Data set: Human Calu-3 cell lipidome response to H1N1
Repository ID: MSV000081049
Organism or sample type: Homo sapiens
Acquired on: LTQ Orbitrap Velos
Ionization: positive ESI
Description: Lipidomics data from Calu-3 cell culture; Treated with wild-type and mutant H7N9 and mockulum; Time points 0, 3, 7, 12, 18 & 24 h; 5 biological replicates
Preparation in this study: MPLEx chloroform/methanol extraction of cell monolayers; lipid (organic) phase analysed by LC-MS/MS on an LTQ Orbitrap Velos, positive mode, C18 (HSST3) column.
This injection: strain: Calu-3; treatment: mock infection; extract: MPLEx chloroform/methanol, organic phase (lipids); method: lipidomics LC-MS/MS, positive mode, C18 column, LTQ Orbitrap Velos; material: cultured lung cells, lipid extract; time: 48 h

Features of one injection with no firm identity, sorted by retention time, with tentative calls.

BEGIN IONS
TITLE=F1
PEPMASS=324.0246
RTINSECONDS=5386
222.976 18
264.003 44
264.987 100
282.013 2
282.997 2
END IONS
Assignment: Losses from the precursor: C2H4O2 to 264.003. Ranked ion formulas (unconfirmed): C11H12NNaO7P+, score 0.24; C6H16NO10P2+, score 0.11. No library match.

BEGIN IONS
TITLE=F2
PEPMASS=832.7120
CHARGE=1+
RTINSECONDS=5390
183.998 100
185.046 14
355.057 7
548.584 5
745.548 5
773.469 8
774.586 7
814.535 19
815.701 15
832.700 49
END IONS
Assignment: Best ion formula, uncertain: C50H94N3O6+. Another ion of the same compound would help confirm this.

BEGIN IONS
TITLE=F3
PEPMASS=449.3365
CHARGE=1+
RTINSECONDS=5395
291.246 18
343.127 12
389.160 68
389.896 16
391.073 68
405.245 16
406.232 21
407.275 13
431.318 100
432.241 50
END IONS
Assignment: Best ion formula, uncertain: C26H45N2O4+. A better scan would help confirm this.

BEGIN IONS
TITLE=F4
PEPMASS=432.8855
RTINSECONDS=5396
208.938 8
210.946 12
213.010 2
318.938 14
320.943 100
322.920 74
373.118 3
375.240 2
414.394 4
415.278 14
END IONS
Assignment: Reads as inorganic or metal-containing ion. A better scan would help confirm this.
